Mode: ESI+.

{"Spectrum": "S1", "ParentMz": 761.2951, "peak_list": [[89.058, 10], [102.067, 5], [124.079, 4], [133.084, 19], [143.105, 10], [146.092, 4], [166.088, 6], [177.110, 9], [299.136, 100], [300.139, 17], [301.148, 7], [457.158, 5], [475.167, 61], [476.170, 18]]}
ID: Tentatively Bilirubin glucuronide, C=CC1=C(C)C(=Cc2[nH]c(Cc3[nH]c(C=C4NC(=O)C(C)=C4C=C)c(C)c3CCC(=O)O)c(CCC(=O)OC3OC(C(=O)O)C(O)C(O)C3O)c2C)NC1=O or a related isomer (C39H44N4O12, [M+H]+). Likely class: Tetrapyrroles and derivatives. A better scan would help confirm this. Retention time: 5.5 min.
Ranked candidates for C39H44N4O12 [M+H]+: Bilirubin glucuronide, C=CC1=C(C)C(=Cc2[nH]c(Cc3[nH]c(C=C4NC(=O)C(C)=C4C=C)c(C)c3CCC(=O)O)c(CCC(=O)OC3OC(C(=O)O)C(O)C(O)C3O)c2C)NC1=O, p=19%; mono(glucosyluronic acid)bilirubin, C=CC1=C(C)C(=Cc2[nH]c(Cc3[nH]c(C=C4NC(=O)C(C)=C4C=C)c(C)c3CCC(=O)OC3OC(C(=O)O)C(O)C(O)C3O)c(CCC(=O)O)c2C)NC1=O, p=17%; none of these, p=64%
Peaks: m/z 166.088 C9H12NO2+; m/z 146.092 C5H12N3O2+; m/z 143.105 C8H15O2+; m/z 102.067 C3H8N3O+; m/z 89.058 C4H9O2+

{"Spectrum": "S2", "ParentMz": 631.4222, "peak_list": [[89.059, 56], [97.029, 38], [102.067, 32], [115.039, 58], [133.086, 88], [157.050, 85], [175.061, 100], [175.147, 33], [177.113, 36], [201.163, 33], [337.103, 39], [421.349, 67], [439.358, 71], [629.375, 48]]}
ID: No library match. Formula candidates: C37H59O8+ (score 0.14, explains 95%). Fragments with one fitting formula: 89.059 C4H9O2+. Often a marker: 89.059 (polyethylene glycol unit); isomers are possible. Retention time: 6.0 min.

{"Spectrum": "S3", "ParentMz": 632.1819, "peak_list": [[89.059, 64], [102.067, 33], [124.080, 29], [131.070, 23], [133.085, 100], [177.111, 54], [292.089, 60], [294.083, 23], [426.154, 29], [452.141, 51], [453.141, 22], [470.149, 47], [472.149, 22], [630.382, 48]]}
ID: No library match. Formula candidates: C26H34NO17+ (score 0.41, explains 86%). Fragments with one fitting formula: 89.059 C4H9O2+. Often a marker: 89.059 (polyethylene glycol unit); isomers are possible. Retention time: 5.7 min.

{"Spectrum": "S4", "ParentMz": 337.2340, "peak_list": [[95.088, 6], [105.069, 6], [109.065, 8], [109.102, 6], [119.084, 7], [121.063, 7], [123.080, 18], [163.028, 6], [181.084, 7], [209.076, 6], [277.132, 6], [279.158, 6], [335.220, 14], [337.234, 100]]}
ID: Ion C18H34NaO4+, likely [M+Na]+ of C18H34O4; structure open. Another ion of the same compound would help confirm this. Retention time: 5.8 min.
Peaks: m/z 337.234 precursor; m/z 279.158 C14H24NaO4+; m/z 209.076 C9H14NaO4+; m/z 123.080 C8H11O+; m/z 109.102 C8H13+; m/z 109.065 C7H9O+

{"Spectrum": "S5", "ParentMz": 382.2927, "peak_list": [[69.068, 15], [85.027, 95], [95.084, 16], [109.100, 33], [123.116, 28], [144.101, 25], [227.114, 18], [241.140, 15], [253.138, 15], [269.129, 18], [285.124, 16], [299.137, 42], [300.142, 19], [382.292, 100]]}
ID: Tentative composition C22H40NO4+. Retention time: 5.7 min.
Peaks: m/z 382.292 precursor; m/z 144.101 C7H14NO2+; m/z 123.116 C9H15+; m/z 109.100 C8H13+; m/z 95.084 C7H11+; m/z 85.027 C4H5O2+; m/z 69.068 C5H9+

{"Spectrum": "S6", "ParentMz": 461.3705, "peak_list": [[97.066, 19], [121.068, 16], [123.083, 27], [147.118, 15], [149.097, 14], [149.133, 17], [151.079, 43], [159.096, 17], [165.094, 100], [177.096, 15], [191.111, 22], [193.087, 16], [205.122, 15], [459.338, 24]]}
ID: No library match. No formula scored well. Fragments with one fitting formula: 149.133 C11H17+, 97.066 C6H9O+. Retention time: 6.7 min.

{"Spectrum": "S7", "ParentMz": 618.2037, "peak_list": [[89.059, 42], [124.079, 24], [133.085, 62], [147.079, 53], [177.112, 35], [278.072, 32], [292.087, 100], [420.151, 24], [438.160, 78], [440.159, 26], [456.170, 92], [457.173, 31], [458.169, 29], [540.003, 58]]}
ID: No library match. Formula candidates: C26H36NO16+ (score 0.44, explains 82%). Fragments with one fitting formula: 89.059 C4H9O2+. Often a marker: 89.059 (polyethylene glycol unit); isomers are possible. Retention time: 5.7 min.

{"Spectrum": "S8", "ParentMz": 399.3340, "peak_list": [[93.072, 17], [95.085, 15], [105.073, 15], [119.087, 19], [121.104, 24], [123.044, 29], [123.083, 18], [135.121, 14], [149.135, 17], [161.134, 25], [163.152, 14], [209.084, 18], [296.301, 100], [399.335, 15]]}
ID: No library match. No formula scored well. Retention time: 6.4 min.

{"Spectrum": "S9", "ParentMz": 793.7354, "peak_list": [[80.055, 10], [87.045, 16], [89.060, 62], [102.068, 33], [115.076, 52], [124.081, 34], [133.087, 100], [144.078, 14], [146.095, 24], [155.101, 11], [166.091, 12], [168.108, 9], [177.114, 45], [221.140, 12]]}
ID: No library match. No formula scored well. Fragments with one fitting formula: 89.060 C4H9O2+, 87.045 C4H7O2+. Often a marker: 89.060 (polyethylene glycol unit); isomers are possible. Retention time: 5.2 min.

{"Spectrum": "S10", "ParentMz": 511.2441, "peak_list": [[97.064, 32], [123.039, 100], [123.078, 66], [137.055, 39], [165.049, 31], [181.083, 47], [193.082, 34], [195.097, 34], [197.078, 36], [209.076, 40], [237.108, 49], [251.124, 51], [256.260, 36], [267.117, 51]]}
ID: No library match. Formula candidates: C28H35N2O7+ (score 0.11, explains 87%). Retention time: 9.3 min.

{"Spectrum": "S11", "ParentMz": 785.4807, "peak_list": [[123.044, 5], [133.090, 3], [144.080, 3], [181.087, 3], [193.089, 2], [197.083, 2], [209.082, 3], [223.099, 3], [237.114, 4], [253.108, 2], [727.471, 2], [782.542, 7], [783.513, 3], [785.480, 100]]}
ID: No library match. No formula scored well. Retention time: 7.0 min.

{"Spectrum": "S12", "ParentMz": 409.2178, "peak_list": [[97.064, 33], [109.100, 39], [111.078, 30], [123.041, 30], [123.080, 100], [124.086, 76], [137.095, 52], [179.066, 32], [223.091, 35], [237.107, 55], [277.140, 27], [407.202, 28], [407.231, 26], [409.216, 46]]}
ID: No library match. Formula candidates: C20H34NaO7+ (score 0.11, explains 96%). Retention time: 10.4 min.

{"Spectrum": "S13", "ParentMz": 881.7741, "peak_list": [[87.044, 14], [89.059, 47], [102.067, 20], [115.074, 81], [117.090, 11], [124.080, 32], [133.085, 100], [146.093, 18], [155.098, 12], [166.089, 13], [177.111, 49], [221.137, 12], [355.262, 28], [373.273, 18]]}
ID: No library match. No formula scored well. Fragments with one fitting formula: 89.059 C4H9O2+, 87.044 C4H7O2+. Often a marker: 89.059 (polyethylene glycol unit); isomers are possible. Retention time: 5.3 min.

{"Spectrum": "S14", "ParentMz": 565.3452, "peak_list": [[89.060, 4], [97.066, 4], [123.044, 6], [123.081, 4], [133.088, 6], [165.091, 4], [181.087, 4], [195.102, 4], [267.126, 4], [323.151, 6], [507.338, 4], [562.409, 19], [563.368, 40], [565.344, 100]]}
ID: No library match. No formula scored well. Fragments with one fitting formula: 89.060 C4H9O2+. Retention time: 7.0 min.

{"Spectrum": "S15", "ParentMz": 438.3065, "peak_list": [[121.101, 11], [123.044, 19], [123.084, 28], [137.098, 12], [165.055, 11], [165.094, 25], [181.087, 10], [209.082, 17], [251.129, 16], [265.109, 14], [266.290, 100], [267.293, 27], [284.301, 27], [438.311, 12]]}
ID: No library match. No formula scored well. Fragments with one fitting formula: 137.098 C9H13O+. Retention time: 6.5 min.

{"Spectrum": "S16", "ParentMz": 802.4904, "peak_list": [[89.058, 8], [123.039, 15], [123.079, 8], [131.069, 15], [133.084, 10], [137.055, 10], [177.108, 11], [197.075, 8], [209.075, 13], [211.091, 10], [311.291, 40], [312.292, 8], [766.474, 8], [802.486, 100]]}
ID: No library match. No formula scored well. Losses from the precursor: 2 H2O to 766.474. Fragments with one fitting formula: 89.058 C4H9O2+. Often a marker: 89.058 (polyethylene glycol unit); isomers are possible. Retention time: 7.7 min.

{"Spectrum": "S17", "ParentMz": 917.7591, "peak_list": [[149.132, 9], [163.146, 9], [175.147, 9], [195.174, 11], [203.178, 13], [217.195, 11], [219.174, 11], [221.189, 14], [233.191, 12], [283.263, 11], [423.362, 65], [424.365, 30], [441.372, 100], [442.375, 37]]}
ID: Composition C60H101O6+; not identified further. A better scan would help confirm this. Retention time: 7.2 min.
Peaks: m/z 441.372 C30H49O2+; m/z 423.362 C30H47O+; m/z 283.263 C18H35O2+; m/z 233.191 C16H25O+; m/z 221.189 C15H25O+; m/z 219.174 C15H23O+; m/z 217.195 C16H25+; m/z 203.178 C15H23+; m/z 195.174 C13H23O+; m/z 175.147 C13H19+; m/z 163.146 C12H19+; m/z 149.132 C11H17+

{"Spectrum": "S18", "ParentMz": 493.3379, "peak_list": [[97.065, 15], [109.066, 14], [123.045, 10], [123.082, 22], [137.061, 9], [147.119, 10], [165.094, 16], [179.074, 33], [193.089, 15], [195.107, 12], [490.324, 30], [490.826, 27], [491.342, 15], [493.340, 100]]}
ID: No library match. No formula scored well. Fragments with one fitting formula: 123.082 C8H11O+, 109.066 C7H9O+. Retention time: 6.8 min.

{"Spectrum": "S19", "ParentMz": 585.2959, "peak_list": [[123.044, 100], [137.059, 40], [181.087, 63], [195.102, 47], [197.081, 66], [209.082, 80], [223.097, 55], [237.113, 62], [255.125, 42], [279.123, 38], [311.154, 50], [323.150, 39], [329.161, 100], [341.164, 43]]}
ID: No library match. Formula candidates: C33H46O7P+ (score 0.15, explains 100%). Retention time: 12.7 min.

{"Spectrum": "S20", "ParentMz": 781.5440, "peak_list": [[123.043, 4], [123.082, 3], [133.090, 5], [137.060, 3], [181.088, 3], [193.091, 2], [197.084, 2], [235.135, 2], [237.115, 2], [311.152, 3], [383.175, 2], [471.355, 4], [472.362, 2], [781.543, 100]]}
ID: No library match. No formula scored well. Fragments with one fitting formula: 123.082 C8H11O+. Retention time: 6.8 min.

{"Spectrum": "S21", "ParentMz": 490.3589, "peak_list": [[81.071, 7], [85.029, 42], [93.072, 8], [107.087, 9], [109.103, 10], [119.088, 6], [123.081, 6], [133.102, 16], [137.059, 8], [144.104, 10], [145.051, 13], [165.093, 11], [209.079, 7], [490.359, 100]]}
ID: Tentatively euscaphic acid, CC1CCC2(C(=O)O)CCC3(C)C(=CCC4C5(C)CC(O)C(O)C(C)(C)C5CCC43C)C2C1(C)O or a related isomer (C30H48O5, [M+H]+). What was isolated is the M+1 isotope of that ion. Retention time: 6.2 min.

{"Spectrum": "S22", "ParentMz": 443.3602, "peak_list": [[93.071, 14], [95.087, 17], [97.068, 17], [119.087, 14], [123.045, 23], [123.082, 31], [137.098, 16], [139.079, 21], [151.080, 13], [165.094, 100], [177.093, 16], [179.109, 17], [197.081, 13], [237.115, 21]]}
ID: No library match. No formula scored well. Fragments with one fitting formula: 123.082 C8H11O+, 93.071 C7H9+. Retention time: 6.7 min.

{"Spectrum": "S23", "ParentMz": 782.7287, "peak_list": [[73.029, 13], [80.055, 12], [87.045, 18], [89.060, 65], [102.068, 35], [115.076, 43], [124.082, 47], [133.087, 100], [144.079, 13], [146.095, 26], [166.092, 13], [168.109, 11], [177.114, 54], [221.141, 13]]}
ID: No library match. No formula scored well. Fragments with one fitting formula: 89.060 C4H9O2+, 87.045 C4H7O2+, 73.029 C3H5O2+. Often a marker: 89.060 (polyethylene glycol unit); isomers are possible. Retention time: 5.2 min.

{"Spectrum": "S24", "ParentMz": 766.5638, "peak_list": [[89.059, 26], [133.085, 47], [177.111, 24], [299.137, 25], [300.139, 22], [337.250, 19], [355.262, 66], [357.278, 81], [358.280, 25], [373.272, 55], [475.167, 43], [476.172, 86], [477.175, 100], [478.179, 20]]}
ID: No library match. No formula scored well. Fragments with one fitting formula: 89.059 C4H9O2+. Often a marker: 89.059 (polyethylene glycol unit); isomers are possible. Retention time: 5.7 min.

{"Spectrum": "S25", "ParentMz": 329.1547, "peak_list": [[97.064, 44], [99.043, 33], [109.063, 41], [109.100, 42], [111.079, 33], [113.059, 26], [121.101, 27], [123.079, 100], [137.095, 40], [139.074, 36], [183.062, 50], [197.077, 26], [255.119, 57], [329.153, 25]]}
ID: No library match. No formula scored well. Retention time: 10.0 min.

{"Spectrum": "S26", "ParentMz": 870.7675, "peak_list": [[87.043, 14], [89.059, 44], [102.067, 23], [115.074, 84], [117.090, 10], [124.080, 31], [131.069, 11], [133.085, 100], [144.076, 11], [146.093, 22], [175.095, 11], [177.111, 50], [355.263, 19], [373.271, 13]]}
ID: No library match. No formula scored well. Fragments with one fitting formula: 89.059 C4H9O2+, 87.043 C4H7O2+. Often a marker: 89.059 (polyethylene glycol unit); isomers are possible. Retention time: 5.3 min.

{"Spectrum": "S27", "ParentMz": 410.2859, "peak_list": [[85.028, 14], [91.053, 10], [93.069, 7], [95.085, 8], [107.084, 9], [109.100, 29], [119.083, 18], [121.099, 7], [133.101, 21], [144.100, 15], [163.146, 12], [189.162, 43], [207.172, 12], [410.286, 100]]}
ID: Ion C23H40NO5+, likely [M+H]+ of C23H39NO5; structure open. Retention time: 5.5 min.
Peaks: m/z 410.286 precursor; m/z 207.172 C14H23O+; m/z 189.162 C14H21+; m/z 163.146 C12H19+; m/z 144.100 C7H14NO2+; m/z 133.101 C10H13+; m/z 109.100 C8H13+; m/z 107.084 C8H11+; m/z 95.085 C7H11+; m/z 93.069 C7H9+; m/z 91.053 C7H7+; m/z 85.028 C4H5O2+

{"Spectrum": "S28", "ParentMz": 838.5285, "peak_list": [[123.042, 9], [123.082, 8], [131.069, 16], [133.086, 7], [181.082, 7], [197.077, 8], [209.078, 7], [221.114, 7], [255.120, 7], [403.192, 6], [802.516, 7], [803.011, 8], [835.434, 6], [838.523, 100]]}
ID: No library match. No formula scored well. Fragments with one fitting formula: 123.082 C8H11O+. Retention time: 8.1 min.

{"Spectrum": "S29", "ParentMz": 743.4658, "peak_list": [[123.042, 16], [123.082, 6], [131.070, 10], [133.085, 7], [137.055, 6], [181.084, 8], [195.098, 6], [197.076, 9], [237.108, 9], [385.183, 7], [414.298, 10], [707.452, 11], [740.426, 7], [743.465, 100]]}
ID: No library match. No formula scored well. Fragments with one fitting formula: 123.082 C8H11O+. Retention time: 7.9 min.

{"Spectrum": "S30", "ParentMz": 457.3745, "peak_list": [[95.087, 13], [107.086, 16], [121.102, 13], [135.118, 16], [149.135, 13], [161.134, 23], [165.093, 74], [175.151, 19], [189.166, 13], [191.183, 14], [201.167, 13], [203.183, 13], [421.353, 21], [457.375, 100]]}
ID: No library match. No formula scored well. Losses from the precursor: 2 H2O to 421.353. Fragments with one fitting formula: 135.118 C10H15+, 121.102 C9H13+, 107.086 C8H11+, 95.087 C7H11+. Retention time: 7.0 min.

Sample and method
Source: Homo sapiens
Instrument: maXis
Preparation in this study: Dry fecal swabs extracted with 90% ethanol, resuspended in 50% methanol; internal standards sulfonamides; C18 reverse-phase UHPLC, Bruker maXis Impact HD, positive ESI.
Sample metadata: material: feces (swab extract); extract: 90% ethanol, resuspended in 50% methanol; method: C18 RP-UHPLC, positive ESI, Bruker maXis Impact HD
Study: feeding study
